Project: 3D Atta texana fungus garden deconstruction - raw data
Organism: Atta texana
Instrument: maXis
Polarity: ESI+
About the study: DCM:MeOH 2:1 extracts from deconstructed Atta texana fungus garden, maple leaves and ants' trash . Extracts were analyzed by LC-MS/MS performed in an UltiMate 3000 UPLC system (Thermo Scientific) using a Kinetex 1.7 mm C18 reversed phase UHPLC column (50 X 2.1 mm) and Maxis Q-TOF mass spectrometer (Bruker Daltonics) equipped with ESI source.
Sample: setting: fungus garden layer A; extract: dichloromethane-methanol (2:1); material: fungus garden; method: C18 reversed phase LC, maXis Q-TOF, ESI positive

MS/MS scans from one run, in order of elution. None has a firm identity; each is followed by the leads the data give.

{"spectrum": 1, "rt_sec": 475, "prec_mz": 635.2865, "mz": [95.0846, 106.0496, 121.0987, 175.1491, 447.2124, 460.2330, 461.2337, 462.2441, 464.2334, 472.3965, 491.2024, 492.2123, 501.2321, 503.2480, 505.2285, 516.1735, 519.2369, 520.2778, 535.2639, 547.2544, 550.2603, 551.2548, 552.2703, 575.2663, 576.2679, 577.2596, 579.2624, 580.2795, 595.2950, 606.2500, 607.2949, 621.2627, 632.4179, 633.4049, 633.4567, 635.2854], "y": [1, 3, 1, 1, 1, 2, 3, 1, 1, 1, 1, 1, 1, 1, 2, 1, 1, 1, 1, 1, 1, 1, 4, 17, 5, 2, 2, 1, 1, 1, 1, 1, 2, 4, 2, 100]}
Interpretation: Tentative composition C37H39N4O6+. This scan alone may not settle the call.
Assigned peaks: 635.2854 = C37H39N4O6+ precursor; 580.2795 = C35H38N3O5+ loss of C2HNO; 579.2624 = C34H35N4O5+ loss of C3H4O; 575.2663 = C35H35N4O4+ loss of C2H4O2; 552.2703 = C33H36N4O4+•; 551.2548 = C34H35N2O5+ loss of C3H4N2O; 550.2603 = C35H36NO5+ loss of C2H3N3O; 547.2544 = C30H35N4O6+ loss of C7H4; 519.2369 = C32H31N4O3+ loss of C5H8O3; 505.2285 = C36H29N2O+ loss of CH10N2O5; 492.2123 = C27H30N3O6+ loss of C10H9N; 464.2334 = C30H30N3O2+ loss of C7H9NO4; 462.2441 = C32H32NO2+ loss of C5H7N3O4; 447.2124 = C35H27+ loss of C2H12N4O6; 106.0496 = C3H8NO3+; 95.0846 = C7H11+

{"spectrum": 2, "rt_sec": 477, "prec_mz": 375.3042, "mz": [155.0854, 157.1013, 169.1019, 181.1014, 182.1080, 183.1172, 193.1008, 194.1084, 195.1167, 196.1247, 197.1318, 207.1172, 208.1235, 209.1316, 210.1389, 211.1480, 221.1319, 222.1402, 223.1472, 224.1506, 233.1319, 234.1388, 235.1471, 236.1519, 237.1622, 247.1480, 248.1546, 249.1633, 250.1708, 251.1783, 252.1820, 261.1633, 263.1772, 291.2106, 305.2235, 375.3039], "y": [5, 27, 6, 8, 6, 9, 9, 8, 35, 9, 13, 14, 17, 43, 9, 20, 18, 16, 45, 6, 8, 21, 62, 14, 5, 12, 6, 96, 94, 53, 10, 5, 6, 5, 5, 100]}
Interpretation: Tentative composition C28H39+. This scan alone may not settle the call.
Assigned peaks: 375.3039 = C28H39+ precursor; 291.2106 = C22H27+ loss of C6H12; 261.1633 = C20H21+ loss of C8H18; 251.1783 = C19H23+ loss of C9H16; 250.1708 = C19H22+•; 249.1633 = C19H21+ loss of C9H18; 247.1480 = C19H19+ loss of C9H20; 235.1471 = C18H19+ loss of C10H20; 233.1319 = C18H17+ loss of C10H22; 223.1472 = C17H19+ loss of C11H20; 222.1402 = C17H18+•; 221.1319 = C17H17+ loss of C11H22; 211.1480 = C16H19+ loss of C12H20; 209.1316 = C16H17+ loss of C12H22; 208.1235 = C16H16+•; 207.1172 = C16H15+ loss of C12H24; 197.1318 = C15H17+ loss of C13H22; 195.1167 = C15H15+ loss of C13H24; 193.1008 = C15H13+ loss of C13H26; 183.1172 = C14H15+ loss of C14H24; 181.1014 = C14H13+ loss of C14H26; 169.1019 = C13H13+; 157.1013 = C12H13+; 155.0854 = C12H11+

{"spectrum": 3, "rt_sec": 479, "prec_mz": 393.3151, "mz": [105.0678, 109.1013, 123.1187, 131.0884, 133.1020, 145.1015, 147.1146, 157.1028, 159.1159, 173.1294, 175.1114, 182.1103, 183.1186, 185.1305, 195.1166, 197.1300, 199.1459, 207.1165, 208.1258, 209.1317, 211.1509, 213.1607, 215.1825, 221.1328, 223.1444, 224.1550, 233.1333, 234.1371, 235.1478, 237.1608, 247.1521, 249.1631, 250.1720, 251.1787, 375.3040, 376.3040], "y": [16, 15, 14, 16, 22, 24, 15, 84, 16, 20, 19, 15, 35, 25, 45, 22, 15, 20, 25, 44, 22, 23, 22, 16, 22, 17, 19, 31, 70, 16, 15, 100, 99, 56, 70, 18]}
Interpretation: Tentative composition C28H41O+.
Assigned peaks: 375.3040 = C28H39+ loss of H2O; 251.1787 = C19H23+ loss of C9H18O; 250.1720 = C19H22+•; 249.1631 = C19H21+ loss of C9H20O; 235.1478 = C18H19+ loss of C10H22O; 224.1550 = C17H20+•; 221.1328 = C17H17+ loss of C11H24O; 209.1317 = C16H17+ loss of C12H24O; 207.1165 = C16H15+ loss of C12H26O; 195.1166 = C15H15+ loss of C13H26O; 175.1114 = C12H15O+; 159.1159 = C12H15+; 109.1013 = C8H13+

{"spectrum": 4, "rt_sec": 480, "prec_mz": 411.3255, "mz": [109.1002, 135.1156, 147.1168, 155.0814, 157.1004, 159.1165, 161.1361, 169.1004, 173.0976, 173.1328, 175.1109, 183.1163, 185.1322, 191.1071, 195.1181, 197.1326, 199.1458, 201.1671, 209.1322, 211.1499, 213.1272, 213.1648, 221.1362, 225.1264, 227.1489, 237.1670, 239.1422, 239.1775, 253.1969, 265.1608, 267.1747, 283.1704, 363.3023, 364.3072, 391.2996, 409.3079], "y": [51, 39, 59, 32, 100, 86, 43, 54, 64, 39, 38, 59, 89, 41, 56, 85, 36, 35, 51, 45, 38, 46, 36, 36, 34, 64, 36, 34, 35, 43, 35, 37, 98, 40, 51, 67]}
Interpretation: Tentative composition C28H43O2+. Likely class: Steroids and steroid derivatives.
Assigned peaks: 283.1704 = C19H23O2+ loss of C9H20; 267.1747 = C19H23O+ loss of C9H20O; 239.1422 = C17H19O+ loss of C11H24O; 225.1264 = C16H17O+ loss of C12H26O; 213.1272 = C15H17O+ loss of C13H26O; 209.1322 = C16H17+; 197.1326 = C15H17+; 191.1071 = C12H15O2+; 185.1322 = C14H17+; 183.1163 = C14H15+; 175.1109 = C12H15O+; 173.1328 = C13H17+; 169.1004 = C13H13+; 159.1165 = C12H15+; 157.1004 = C12H13+; 147.1168 = C11H15+; 109.1002 = C8H13+
Ranked candidates: 1alpha,25-dihydroxyvitamin D2, C=C1C(=CC=C2CCCC3(C)C2CCC3C(C)C=CC(C)C(C)(C)O)CC(O)CC1O as [M+H-H2O]+, p=30%; CC(C)C(C)C=CC(C)C1CCC2C3C=CC4=CC(=O)CC(O)C4(C)C3CCC12C as [M+H]+, p=4%; other, p=66%

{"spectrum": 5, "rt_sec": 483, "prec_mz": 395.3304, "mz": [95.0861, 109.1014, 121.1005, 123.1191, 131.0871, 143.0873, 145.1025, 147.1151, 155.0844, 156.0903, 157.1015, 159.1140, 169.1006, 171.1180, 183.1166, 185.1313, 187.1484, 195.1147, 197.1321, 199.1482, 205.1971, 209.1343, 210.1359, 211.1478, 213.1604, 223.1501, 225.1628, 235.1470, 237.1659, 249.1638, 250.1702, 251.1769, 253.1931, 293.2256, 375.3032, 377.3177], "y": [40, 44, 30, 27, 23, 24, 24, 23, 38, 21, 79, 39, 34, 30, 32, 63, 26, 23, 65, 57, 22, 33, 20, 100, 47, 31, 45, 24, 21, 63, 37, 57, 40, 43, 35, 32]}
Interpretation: The ion is C28H43O+.

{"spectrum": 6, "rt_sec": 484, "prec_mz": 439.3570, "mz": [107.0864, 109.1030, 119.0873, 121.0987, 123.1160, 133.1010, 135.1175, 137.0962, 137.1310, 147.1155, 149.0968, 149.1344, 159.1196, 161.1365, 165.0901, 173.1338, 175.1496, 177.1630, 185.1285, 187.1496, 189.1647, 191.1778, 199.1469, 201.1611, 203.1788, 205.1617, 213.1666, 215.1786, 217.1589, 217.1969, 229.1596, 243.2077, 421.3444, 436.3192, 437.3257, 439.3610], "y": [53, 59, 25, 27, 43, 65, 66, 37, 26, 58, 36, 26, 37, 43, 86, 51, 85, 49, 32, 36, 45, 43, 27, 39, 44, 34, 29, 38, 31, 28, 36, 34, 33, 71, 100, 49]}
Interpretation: The ion is C30H47O2+.

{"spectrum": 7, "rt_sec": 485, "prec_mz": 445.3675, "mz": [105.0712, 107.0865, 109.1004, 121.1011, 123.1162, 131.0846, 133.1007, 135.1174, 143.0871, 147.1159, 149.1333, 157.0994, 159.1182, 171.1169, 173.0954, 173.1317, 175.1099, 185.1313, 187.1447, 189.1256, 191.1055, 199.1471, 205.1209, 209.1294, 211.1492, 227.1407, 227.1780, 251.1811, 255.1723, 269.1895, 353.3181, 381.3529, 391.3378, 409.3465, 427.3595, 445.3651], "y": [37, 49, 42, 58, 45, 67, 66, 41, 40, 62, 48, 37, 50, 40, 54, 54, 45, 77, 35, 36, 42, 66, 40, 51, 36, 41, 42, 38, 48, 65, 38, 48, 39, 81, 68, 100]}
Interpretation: The ion is C29H49O3+.

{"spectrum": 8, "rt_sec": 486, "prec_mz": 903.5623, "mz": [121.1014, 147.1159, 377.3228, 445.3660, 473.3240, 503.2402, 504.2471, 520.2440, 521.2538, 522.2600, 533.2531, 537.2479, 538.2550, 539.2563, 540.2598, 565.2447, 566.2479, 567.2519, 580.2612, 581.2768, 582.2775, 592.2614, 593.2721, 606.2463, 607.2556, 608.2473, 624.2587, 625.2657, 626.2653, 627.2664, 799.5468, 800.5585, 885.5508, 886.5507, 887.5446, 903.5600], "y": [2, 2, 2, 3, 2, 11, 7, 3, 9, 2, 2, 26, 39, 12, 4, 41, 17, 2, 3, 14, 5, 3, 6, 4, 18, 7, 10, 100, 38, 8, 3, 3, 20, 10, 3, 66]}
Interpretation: Tentative composition C55H75N4O7+. This ion alone may not settle the call.
Assigned peaks: 903.5600 = C55H75N4O7+ precursor; 885.5508 = C55H73N4O6+ loss of H2O; 625.2657 = C35H37N4O7+; 624.2587 = C35H36N4O7+•; 607.2556 = C35H35N4O6+; 581.2768 = C34H37N4O5+; 565.2447 = C33H33N4O5+; 538.2550 = C29H36N3O7+; 537.2479 = C32H33N4O4+; 504.2471 = C29H34N3O5+

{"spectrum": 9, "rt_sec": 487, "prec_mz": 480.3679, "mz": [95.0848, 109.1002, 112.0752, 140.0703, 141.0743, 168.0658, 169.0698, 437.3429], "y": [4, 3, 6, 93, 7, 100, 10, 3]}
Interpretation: Tentative composition C28H50NO5+. This scan alone may not settle the call.
Assigned peaks: 168.0658 = C8H10NO3+; 140.0703 = C7H10NO2+; 112.0752 = C6H10NO+; 95.0848 = C7H11+

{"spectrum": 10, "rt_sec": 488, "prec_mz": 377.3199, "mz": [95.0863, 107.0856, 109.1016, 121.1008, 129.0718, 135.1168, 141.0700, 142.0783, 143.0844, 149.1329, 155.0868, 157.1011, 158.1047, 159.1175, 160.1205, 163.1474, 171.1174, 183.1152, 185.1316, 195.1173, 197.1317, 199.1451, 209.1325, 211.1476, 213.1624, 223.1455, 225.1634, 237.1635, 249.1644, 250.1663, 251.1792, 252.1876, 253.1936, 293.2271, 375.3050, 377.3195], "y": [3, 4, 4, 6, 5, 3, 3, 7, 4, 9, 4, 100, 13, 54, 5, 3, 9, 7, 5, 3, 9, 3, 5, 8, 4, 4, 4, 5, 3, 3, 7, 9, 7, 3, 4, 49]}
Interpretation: Tentative composition C28H41+.
Assigned peaks: 377.3195 = C28H41+ precursor; 253.1936 = C19H25+ loss of C9H16; 251.1792 = C19H23+ loss of C9H18; 237.1635 = C18H21+ loss of C10H20; 225.1634 = C17H21+ loss of C11H20; 211.1476 = C16H19+ loss of C12H22; 209.1325 = C16H17+ loss of C12H24; 197.1317 = C15H17+ loss of C13H24; 185.1316 = C14H17+ loss of C14H24; 171.1174 = C13H15+; 159.1175 = C12H15+; 157.1011 = C12H13+; 149.1329 = C11H17+; 109.1016 = C8H13+; 107.0856 = C8H11+

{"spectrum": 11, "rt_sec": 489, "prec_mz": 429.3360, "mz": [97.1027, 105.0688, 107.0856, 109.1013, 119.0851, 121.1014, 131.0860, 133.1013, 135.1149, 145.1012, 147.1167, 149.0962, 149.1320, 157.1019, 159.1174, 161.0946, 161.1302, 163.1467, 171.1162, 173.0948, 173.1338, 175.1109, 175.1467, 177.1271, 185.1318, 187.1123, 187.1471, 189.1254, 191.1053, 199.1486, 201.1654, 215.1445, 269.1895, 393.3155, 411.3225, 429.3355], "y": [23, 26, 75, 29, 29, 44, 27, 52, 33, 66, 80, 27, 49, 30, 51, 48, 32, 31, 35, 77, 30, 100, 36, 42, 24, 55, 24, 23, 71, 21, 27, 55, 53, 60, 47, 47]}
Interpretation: Ion C28H45O3+, likely [M+H]+ of C28H44O3; structure open. Likely class: Steroids and steroid derivatives.
Assigned peaks: 429.3355 = C28H45O3+ precursor; 393.3155 = C28H41O+ loss of 2 H2O; 269.1895 = C19H25O+ loss of C9H20O2; 199.1486 = C15H19+; 187.1471 = C14H19+; 187.1123 = C13H15O+; 185.1318 = C14H17+; 177.1271 = C12H17O+; 175.1109 = C12H15O+; 171.1162 = C13H15+; 159.1174 = C12H15+; 157.1019 = C12H13+; 149.1320 = C11H17+; 149.0962 = C10H13O+; 147.1167 = C11H15+; 131.0860 = C10H11+; 119.0851 = C9H11+; 109.1013 = C8H13+; 107.0856 = C8H11+
Ranked candidates for C28H44O3 [M+H]+: Ergosterol peroxide, CC(C)C(C)C=CC(C)C1CCC2C1(C)CCC1C23C=CC2(CC(O)CCC12C)OO3, p=30%; CC(C)CC=CC(C)C1CCC2C1(C)CCC1C23C=CC2(CC(C)(O)CCC12C)OO3, p=9%; CC(C)C(C)C=CC(C)C1CCC2(C)C1CCC1C3(C)CCC(O)CC34C=CC12OO4, p=4%; other, p=57%

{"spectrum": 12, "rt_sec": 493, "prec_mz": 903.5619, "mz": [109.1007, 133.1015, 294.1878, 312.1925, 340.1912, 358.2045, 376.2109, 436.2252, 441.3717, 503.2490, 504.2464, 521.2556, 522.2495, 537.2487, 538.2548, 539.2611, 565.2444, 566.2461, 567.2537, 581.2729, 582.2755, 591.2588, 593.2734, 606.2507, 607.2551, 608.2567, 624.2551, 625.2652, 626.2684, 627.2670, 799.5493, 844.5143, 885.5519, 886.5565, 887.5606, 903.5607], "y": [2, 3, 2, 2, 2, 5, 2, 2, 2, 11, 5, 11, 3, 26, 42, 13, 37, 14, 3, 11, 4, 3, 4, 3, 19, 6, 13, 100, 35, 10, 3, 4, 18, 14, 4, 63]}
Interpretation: Ion C55H75N4O7+, likely [M+H]+ of C55H74N4O7; structure open. This scan alone may not settle the call.
Assigned peaks: 903.5607 = C55H75N4O7+ precursor; 886.5565 = C55H74N4O6+•; 885.5519 = C55H73N4O6+ loss of H2O; 844.5143 = C54H70NO7+ loss of CH5N3; 625.2652 = C35H37N4O7+; 624.2551 = C35H36N4O7+•; 607.2551 = C35H35N4O6+; 581.2729 = C34H37N4O5+; 565.2444 = C33H33N4O5+; 538.2548 = C29H36N3O7+; 537.2487 = C32H33N4O4+; 504.2464 = C29H34N3O5+; 503.2490 = C25H35N4O7+

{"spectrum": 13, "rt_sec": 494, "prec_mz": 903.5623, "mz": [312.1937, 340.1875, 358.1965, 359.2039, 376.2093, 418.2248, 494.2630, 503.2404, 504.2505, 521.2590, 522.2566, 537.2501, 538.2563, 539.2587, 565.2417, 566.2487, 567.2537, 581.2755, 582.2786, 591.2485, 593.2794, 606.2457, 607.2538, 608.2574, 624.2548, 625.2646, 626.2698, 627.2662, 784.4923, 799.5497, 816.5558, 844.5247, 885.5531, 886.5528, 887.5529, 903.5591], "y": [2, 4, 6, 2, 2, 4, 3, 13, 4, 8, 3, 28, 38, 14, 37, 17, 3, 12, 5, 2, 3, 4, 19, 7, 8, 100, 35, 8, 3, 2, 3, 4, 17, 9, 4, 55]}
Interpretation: Tentative composition C55H75N4O7+. This scan alone may not settle the call.
Assigned peaks: 903.5591 = C55H75N4O7+ precursor; 885.5531 = C55H73N4O6+ loss of H2O; 844.5247 = C53H70N3O6+ loss of C2H5NO; 625.2646 = C35H37N4O7+; 607.2538 = C35H35N4O6+; 581.2755 = C34H37N4O5+; 565.2417 = C33H33N4O5+; 537.2501 = C32H33N4O4+; 358.1965 = C16H28N3O6+

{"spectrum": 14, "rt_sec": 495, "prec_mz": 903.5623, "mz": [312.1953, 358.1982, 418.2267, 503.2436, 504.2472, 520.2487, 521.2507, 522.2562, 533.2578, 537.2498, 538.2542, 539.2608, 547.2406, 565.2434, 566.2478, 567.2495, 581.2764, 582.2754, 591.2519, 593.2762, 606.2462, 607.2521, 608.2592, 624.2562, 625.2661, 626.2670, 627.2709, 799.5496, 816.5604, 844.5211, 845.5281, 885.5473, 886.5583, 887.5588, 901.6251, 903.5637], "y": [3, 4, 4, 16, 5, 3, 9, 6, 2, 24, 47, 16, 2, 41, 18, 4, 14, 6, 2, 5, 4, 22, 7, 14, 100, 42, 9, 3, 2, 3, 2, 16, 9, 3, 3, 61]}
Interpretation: Tentative composition C55H75N4O7+. This scan alone may not settle the call.
Assigned peaks: 903.5637 = C55H75N4O7+ precursor; 885.5473 = C55H73N4O6+ loss of H2O; 625.2661 = C35H37N4O7+; 624.2562 = C35H36N4O7+•; 607.2521 = C35H35N4O6+; 606.2462 = C37H36NO7+; 593.2762 = C35H37N4O5+; 581.2764 = C34H37N4O5+; 565.2434 = C33H33N4O5+; 539.2608 = C29H37N3O7+•; 538.2542 = C29H36N3O7+; 537.2498 = C32H33N4O4+; 521.2507 = C31H37O7+

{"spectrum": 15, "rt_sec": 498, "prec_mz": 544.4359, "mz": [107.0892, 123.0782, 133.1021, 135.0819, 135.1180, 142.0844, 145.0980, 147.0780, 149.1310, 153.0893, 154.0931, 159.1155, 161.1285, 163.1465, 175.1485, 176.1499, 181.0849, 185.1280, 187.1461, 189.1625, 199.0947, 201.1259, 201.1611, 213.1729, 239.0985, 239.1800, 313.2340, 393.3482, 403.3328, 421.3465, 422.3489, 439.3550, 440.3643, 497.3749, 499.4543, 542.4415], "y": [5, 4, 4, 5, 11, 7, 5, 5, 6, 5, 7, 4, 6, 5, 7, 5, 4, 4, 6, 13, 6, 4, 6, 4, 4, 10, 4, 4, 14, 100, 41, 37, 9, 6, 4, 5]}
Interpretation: Ion C34H58NO4+, likely [M+NH4]+ of C34H54O4; structure open. Some main peaks are unassigned, so the spectrum may be mixed.
